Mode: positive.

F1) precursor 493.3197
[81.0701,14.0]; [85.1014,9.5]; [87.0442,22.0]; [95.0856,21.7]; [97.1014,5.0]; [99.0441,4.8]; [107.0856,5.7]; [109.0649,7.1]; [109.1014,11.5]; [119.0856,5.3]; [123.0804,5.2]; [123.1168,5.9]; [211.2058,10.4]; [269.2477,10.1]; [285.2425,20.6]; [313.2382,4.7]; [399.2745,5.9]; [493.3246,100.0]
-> Candidate ion formulas, none certain: C25H49O7S+ (100% of fragment height). If right, neutral C25H48O7S, [M+H]+. If C25H49O7S+: peaks explained: 399.2745 C22H39O6+, 313.2382 C18H33O4+, 285.2425 C17H33O3+, 269.2477 C17H33O2+, 211.2058 C14H27O+, 123.1168 C9H15+, 119.0856 C9H11+, 109.1014 C8H13+, 109.0649 C7H9O+, 107.0856 C8H11+, 99.0441 C5H7O2+, 97.1014 C7H13+, 95.0856 C7H11+, 87.0442 C4H7O2+, 85.1014 C6H13+, 81.0701 C6H9+. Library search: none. It comes off at 617 s.

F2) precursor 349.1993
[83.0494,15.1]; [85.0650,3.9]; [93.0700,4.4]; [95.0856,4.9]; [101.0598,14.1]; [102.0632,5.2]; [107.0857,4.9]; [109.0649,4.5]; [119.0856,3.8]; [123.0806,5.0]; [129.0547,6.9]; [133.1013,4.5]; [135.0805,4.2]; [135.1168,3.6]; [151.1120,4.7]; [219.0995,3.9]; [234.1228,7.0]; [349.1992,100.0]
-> Tentative composition C18H30NaO5+. Another ion of the same compound would help confirm this. Estimated probability 0.76. It comes off at 618 s.
Fragment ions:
  m/z 83.0494 C5H7O+
  m/z 85.0650 C5H9O+
  m/z 93.0700 C7H9+
  m/z 95.0856 C7H11+
  m/z 101.0598 C5H9O2+
  m/z 107.0857 C8H11+
  m/z 109.0649 C7H9O+
  m/z 119.0856 C9H11+
  m/z 129.0547 C6H9O3+
  m/z 135.1168 C10H15+
  m/z 151.1120 C10H15O+
  m/z 219.0995 C11H16NaO3+
  m/z 349.1992 precursor

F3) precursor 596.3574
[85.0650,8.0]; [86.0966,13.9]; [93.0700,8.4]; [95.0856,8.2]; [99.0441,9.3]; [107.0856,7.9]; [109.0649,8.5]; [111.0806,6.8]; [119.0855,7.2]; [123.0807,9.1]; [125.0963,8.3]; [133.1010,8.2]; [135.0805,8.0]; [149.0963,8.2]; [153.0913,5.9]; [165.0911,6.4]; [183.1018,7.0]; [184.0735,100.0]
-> Fragments with one fitting formula: 165.0911 C10H13O2+, 153.0913 C9H13O2+, 119.0855 C9H11+, 111.0806 C7H11O+, 109.0649 C7H9O+, 107.0856 C8H11+, 99.0441 C5H7O2+, 95.0856 C7H11+, 93.0700 C7H9+, 86.0966 C5H12N+, 85.0650 C5H9O+. Candidate ion formulas, none certain: C28H55NO10P+ (100% of fragment height); C35H50NO7+ (96% of fragment height). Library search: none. It comes off at 621 s.

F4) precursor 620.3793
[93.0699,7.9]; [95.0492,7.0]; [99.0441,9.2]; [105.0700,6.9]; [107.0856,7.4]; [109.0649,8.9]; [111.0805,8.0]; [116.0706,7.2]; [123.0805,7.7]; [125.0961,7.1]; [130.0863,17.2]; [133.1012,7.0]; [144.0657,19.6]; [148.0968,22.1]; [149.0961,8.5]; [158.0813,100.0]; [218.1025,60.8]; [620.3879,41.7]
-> Candidate ion formulas, none certain: C34H54NO9+ (100% of fragment height). If C34H54NO9+: fragments: 218.1025 C9H16NO5+, 158.0813 C7H12NO3+, 111.0805 C7H11O+, 109.0649 C7H9O+, 107.0856 C8H11+, 105.0700 C8H9+, 99.0441 C5H7O2+, 95.0492 C6H7O+, 93.0699 C7H9+. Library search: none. It comes off at 625 s.

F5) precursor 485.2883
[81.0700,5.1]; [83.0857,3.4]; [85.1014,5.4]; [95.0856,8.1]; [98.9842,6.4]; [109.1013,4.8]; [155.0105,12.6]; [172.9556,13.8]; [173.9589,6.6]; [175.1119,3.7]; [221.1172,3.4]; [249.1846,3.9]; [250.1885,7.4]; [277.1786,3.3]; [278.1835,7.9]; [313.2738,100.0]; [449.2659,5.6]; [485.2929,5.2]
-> Tentatively the lipid LPG 16:0 (C22H45O9P, [M+H]+). Estimated probability 0.67. It comes off at 626 s.
Fragment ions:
  m/z 81.0700 C6H9+
  m/z 85.1014 C6H13+
  m/z 95.0856 C7H11+
  m/z 98.9842 H4O4P+
  m/z 109.1013 C8H13+
  m/z 155.0105 C3H8O5P+
  m/z 313.2738 C19H37O3+
  m/z 449.2659 C22H42O7P+ loss of 2 H2O
  m/z 485.2929 precursor

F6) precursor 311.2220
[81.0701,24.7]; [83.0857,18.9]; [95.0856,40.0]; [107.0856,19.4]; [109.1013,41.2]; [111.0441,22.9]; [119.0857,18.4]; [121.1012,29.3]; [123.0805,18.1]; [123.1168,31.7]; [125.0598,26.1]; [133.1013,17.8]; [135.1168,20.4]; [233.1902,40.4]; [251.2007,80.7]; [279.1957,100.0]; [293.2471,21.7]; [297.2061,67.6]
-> Likely formula C18H30O4 ([M+H]+, ion C18H31O4+). Estimated probability 0.80. It comes off at 629 s.
Fragment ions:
  m/z 81.0701 C6H9+
  m/z 83.0857 C6H11+
  m/z 95.0856 C7H11+
  m/z 107.0856 C8H11+
  m/z 109.1013 C8H13+
  m/z 111.0441 C6H7O2+
  m/z 119.0857 C9H11+
  m/z 123.1168 C9H15+
  m/z 125.0598 C7H9O2+
  m/z 135.1168 C10H15+
  m/z 233.1902 C16H25O+ loss of C2H6O3
  m/z 251.2007 C16H27O2+ loss of C2H4O2
  m/z 279.1957 C17H27O3+ loss of CH4O
  m/z 297.2061 C17H29O4+ loss of CH2

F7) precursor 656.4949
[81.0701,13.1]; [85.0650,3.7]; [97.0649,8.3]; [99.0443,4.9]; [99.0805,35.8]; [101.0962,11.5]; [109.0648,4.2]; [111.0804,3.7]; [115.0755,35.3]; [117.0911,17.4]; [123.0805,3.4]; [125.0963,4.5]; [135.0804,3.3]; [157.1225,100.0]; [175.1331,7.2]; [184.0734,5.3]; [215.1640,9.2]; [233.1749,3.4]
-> Likely formula C33H66O11 ([M+NH4]+, ion C33H70NO11+). Likely class: Organooxygen compounds. Estimated probability 0.84. It comes off at 629 s.
Structure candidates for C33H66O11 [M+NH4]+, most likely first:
  C=CCOCC(C)OCC(C)OCC(C)OCC(C)OCC(C)OCC(C)OCC(C)OCC(C)OCC(C)OCC(C)O (in silico): 0.15
  C=CCOC(C)COC(C)COC(C)COC(C)COC(C)COC(C)COC(C)COC(C)COC(C)COC(C)CO (in silico): 0.05
  not listed: 0.80
Fragment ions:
  m/z 81.0701 C6H9+
  m/z 97.0649 C6H9O+
  m/z 99.0443 C5H7O2+
  m/z 99.0805 C6H11O+
  m/z 101.0962 C6H13O+
  m/z 109.0648 C7H9O+
  m/z 115.0755 C6H11O2+
  m/z 117.0911 C6H13O2+
  m/z 157.1225 C9H17O2+
  m/z 175.1331 C9H19O3+
  m/z 215.1640 C12H23O3+

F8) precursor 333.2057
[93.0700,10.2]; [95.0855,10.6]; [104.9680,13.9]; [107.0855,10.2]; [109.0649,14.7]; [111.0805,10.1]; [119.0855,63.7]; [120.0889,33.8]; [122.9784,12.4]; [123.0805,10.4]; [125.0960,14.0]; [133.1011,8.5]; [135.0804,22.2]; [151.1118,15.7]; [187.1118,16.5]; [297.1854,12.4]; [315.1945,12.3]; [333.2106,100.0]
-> Mass differences fit H2O to 315.1945, 2 H2O to 297.1854. Fragments with one fitting formula: 151.1118 C10H15O+, 119.0855 C9H11+, 111.0805 C7H11O+, 109.0649 C7H9O+, 107.0855 C8H11+, 95.0855 C7H11+, 93.0700 C7H9+. No formula scored well. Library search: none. It comes off at 630 s.

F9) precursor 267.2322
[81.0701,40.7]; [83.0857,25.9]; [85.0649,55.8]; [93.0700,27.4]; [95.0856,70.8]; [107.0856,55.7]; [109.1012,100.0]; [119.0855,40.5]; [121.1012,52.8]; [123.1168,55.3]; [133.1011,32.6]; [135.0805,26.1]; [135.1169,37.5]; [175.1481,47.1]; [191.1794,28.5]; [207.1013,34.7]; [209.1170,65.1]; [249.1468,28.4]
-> Likely formula C17H30O2 ([M+H]+, ion C17H31O2+). Estimated probability 0.76. It comes off at 630 s.
Fragment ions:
  m/z 81.0701 C6H9+
  m/z 83.0857 C6H11+
  m/z 85.0649 C5H9O+
  m/z 93.0700 C7H9+
  m/z 95.0856 C7H11+
  m/z 107.0856 C8H11+
  m/z 109.1012 C8H13+
  m/z 119.0855 C9H11+
  m/z 123.1168 C9H15+
  m/z 135.1169 C10H15+
  m/z 191.1794 C14H23+ loss of C3H8O2

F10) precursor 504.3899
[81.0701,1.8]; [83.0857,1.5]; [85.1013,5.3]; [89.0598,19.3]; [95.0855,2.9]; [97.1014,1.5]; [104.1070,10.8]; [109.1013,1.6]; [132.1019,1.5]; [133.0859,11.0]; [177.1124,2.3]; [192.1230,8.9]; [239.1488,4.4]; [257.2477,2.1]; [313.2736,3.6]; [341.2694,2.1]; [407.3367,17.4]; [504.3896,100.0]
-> Tentative composition C27H54NO7+. The call may need more than this one scan. Estimated probability 0.68. It comes off at 640 s.
Fragment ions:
  m/z 81.0701 C6H9+
  m/z 83.0857 C6H11+
  m/z 85.1013 C6H13+
  m/z 95.0855 C7H11+
  m/z 97.1014 C7H13+
  m/z 109.1013 C8H13+
  m/z 192.1230 C8H18NO4+
  m/z 239.1488 C10H23O6+
  m/z 257.2477 C16H33O2+
  m/z 313.2736 C19H37O3+
  m/z 341.2694 C20H37O4+
  m/z 407.3367 C22H47O6+ loss of C5H7NO
  m/z 504.3896 precursor

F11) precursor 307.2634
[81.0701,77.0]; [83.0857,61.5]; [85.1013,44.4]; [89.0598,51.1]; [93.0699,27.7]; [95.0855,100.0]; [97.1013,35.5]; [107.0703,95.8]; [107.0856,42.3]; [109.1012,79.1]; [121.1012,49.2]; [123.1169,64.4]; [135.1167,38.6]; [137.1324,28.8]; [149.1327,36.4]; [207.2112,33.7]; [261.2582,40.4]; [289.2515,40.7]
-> Likely formula C20H34O2 ([M+H]+, ion C20H35O2+). Estimated probability 0.77. It comes off at 660 s.
Fragment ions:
  m/z 81.0701 C6H9+
  m/z 83.0857 C6H11+
  m/z 85.1013 C6H13+
  m/z 93.0699 C7H9+
  m/z 95.0855 C7H11+
  m/z 97.1013 C7H13+
  m/z 107.0856 C8H11+
  m/z 109.1012 C8H13+
  m/z 123.1169 C9H15+
  m/z 135.1167 C10H15+
  m/z 137.1324 C10H17+
  m/z 149.1327 C11H17+
  m/z 207.2112 C15H27+
  m/z 261.2582 C19H33+ loss of CH2O2

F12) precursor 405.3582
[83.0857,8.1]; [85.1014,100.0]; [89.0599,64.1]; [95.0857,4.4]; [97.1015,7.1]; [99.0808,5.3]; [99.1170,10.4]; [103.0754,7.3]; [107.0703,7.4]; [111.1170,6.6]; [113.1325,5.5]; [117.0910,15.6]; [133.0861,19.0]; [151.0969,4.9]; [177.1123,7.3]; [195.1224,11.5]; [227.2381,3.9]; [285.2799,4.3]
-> [M+H]+ of C23H48O5; a weak lead is 2-[2-[2-(2-pentadecoxyethoxy)ethoxy]ethoxy]ethanol, CCCCCCCCCCCCCCCOCCOCCOCCOCCO or something close to it. Likely class: Organooxygen compounds. Estimated probability 0.65. It comes off at 696 s.
Structure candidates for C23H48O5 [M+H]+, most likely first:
  2-[2-[2-(2-pentadecoxyethoxy)ethoxy]ethoxy]ethanol, CCCCCCCCCCCCCCCOCCOCCOCCOCCO: 0.65
  not listed: 0.35
Fragment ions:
  m/z 83.0857 C6H11+
  m/z 85.1014 C6H13+
  m/z 95.0857 C7H11+
  m/z 97.1015 C7H13+
  m/z 99.0808 C6H11O+
  m/z 99.1170 C7H15+
  m/z 103.0754 C5H11O2+
  m/z 107.0703 C4H11O3+
  m/z 111.1170 C8H15+
  m/z 113.1325 C8H17+
  m/z 117.0910 C6H13O2+
  m/z 151.0969 C6H15O4+
  m/z 195.1224 C8H19O5+
  m/z 285.2799 C18H37O2+

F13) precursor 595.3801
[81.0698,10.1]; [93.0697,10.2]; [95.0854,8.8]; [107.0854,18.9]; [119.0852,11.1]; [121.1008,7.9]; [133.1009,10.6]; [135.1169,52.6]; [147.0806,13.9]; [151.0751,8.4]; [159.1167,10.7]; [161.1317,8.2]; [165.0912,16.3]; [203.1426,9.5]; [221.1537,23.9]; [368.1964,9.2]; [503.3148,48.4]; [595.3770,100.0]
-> Fragments with one fitting formula: 165.0912 C10H13O2+, 159.1167 C12H15+, 135.1169 C10H15+, 119.0852 C9H11+, 107.0854 C8H11+, 95.0854 C7H11+, 93.0697 C7H9+, 81.0698 C6H9+. Candidate ion formulas, none certain: C40H51O4+ (92% of fragment height). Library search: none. It comes off at 704 s.

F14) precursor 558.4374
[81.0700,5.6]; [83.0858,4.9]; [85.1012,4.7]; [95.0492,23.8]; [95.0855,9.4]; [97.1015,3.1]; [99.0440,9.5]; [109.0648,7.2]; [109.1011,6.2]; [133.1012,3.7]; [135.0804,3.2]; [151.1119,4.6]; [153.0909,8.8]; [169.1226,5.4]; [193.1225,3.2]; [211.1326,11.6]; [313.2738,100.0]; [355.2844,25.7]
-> Candidate ion formulas, none certain: C31H60NO7+ (100% of fragment height). If C31H60NO7+: peaks explained: 355.2844 C21H39O4+, 313.2738 C19H37O3+, 211.1326 C12H19O3+, 169.1226 C10H17O2+, 153.0909 C9H13O2+, 151.1119 C10H15O+, 109.1011 C8H13+, 109.0648 C7H9O+, 99.0440 C5H7O2+, 95.0855 C7H11+, 95.0492 C6H7O+, 85.1012 C6H13+, 83.0858 C6H11+, 81.0700 C6H9+. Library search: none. It comes off at 706 s.

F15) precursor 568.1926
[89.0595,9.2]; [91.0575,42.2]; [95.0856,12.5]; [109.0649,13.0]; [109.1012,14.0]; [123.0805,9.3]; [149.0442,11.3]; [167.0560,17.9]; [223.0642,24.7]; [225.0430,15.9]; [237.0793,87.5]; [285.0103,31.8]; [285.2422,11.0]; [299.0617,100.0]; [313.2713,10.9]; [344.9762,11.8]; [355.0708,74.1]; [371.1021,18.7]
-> Likely siloxane background ion. Estimated probability 0.95. It comes off at 708 s.

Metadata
Source given for the study: environmental samples
Mass spectrometer: Q Exactive
Preparation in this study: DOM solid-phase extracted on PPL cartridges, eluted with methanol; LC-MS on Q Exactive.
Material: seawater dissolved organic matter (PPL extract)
Setting: water depth 10 m
Extract: PPL solid-phase extraction, methanol
Dataset: DOM - Patagonia Fjord
Keywords: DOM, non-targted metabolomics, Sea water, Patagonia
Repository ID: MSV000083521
